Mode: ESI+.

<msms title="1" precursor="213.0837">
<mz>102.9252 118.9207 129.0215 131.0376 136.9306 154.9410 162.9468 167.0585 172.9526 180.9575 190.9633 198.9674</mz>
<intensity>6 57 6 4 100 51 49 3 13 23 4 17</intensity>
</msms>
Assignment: Reads as inorganic or metal-containing ion. Retention 4.5 min.

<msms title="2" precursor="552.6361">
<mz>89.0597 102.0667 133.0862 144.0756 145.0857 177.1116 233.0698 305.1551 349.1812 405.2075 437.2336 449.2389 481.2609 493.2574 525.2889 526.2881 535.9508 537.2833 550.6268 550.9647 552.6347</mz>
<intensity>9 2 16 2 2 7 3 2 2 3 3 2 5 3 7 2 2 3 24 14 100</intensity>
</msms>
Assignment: By mass alone: 145.0857 C7H13O3+, 133.0862 C6H13O3+, 89.0597 C4H9O2+. Possible markers: 133.0862 (polyethylene glycol unit), 89.0597 (polyethylene glycol unit). No confident formula. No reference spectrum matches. Retention 4.4 min.

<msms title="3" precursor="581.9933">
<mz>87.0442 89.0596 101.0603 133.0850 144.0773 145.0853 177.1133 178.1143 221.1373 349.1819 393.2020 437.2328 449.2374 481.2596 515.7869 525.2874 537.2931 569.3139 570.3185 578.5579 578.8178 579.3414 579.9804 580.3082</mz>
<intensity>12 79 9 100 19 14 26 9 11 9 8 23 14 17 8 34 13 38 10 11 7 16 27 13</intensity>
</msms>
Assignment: By mass alone: 89.0596 C4H9O2+, 87.0442 C4H7O2+. Possible markers: 89.0596 (polyethylene glycol unit). No confident formula. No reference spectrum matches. Retention 4.4 min.

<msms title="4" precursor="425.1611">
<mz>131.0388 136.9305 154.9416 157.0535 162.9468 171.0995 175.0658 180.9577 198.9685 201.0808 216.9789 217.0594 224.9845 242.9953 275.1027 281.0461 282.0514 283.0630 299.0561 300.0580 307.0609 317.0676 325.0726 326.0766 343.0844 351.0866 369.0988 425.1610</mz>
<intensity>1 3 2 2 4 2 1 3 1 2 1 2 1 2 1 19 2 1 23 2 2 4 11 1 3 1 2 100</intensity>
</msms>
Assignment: Reads as metal adduct ion. Retention 4.5 min.

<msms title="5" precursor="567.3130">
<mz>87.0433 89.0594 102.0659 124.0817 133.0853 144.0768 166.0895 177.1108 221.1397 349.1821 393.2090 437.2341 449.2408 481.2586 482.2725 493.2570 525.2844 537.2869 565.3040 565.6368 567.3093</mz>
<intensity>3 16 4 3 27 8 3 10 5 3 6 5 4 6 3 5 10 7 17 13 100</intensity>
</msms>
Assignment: By mass alone: 144.0768 C5H10N3O2+, 133.0853 C6H13O3+, 102.0659 C3H8N3O+, 89.0594 C4H9O2+. Possible markers: 133.0853 (polyethylene glycol unit), 89.0594 (polyethylene glycol unit). No confident formula. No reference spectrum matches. Retention 4.4 min.

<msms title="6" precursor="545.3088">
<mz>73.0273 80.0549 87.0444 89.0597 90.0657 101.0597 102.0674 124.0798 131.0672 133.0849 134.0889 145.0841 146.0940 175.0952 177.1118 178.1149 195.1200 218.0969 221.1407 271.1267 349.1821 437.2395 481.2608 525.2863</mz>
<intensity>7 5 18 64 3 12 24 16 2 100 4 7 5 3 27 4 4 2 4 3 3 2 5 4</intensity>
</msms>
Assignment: By mass alone: 101.0597 C5H9O2+, 89.0597 C4H9O2+, 87.0444 C4H7O2+. Possible markers: 89.0597 (polyethylene glycol unit). No confident formula. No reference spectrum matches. Retention 4.4 min.

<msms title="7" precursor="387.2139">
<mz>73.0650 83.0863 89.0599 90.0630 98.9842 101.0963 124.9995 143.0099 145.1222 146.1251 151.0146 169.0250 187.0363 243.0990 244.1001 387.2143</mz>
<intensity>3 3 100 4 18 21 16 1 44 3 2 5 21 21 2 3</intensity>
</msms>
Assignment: [M+H]+ of C16H35O8P, probably bis[2-(2-butoxyethoxy)ethyl] hydrogen phosphate, CCCCOCCOCCOP(=O)(O)OCCOCCOCCCC. Likely class: Organic phosphoric acids and derivatives. Retention 4.4 min.
Chance of each structure for C16H35O8P [M+H]+: bis[2-(2-butoxyethoxy)ethyl] hydrogen phosphate, CCCCOCCOCCOP(=O)(O)OCCOCCOCCCC: 0.70; not listed: 0.30
Fragment ions: m/z 387.2143 C16H36O8P+ (precursor); m/z 243.0990 C8H20O6P+ (piece *OP(=O)(O)OCCOCCOCCCC); m/z 187.0363 C4H12O6P+; m/z 169.0250 C4H10O5P+; m/z 145.1222 C8H17O2+ (piece *CCOCCOCCCC); m/z 124.9995 C2H6O4P+; m/z 101.0963 C6H13O+ (piece *CCOCCCC); m/z 98.9842 H4O4P+; m/z 89.0599 C4H9O2+

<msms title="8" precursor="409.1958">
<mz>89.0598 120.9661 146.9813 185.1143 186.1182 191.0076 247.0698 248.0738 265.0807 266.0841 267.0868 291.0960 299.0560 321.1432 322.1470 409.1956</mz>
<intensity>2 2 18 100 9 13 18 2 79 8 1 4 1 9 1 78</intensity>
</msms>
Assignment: Tentatively bis[2-(2-butoxyethoxy)ethyl] hydrogen phosphate, CCCCOCCOCCOP(=O)(O)OCCOCCOCCCC (C16H35O8P, [M+Na]+). Likely class: Organic phosphoric acids and derivatives. Retention 4.4 min.
Chance of each structure for C16H35O8P [M+Na]+: bis[2-(2-butoxyethoxy)ethyl] hydrogen phosphate, CCCCOCCOCCOP(=O)(O)OCCOCCOCCCC: 0.69; not listed: 0.31
Fragment ions: m/z 409.1956 C16H35NaO8P+ (precursor); m/z 321.1432 C12H27NaO6P+; m/z 265.0807 C8H19NaO6P+; m/z 247.0698 C8H17NaO5P+; m/z 191.0076 C4H9NaO5P+; m/z 185.1143 C8H18NaO3+; m/z 146.9813 C2H5NaO4P+

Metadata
Source given for the study: Marine Sediment
Instrument: impact
Study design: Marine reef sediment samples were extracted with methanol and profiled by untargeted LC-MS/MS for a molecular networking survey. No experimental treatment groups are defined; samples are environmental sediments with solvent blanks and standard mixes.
Extract: 50% methanol
Material: marine reef sediment
Method: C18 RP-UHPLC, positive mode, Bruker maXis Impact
Title: SEED Sediment Samples Dec 2018
Keywords: Marine Sediment, Reef, Soil
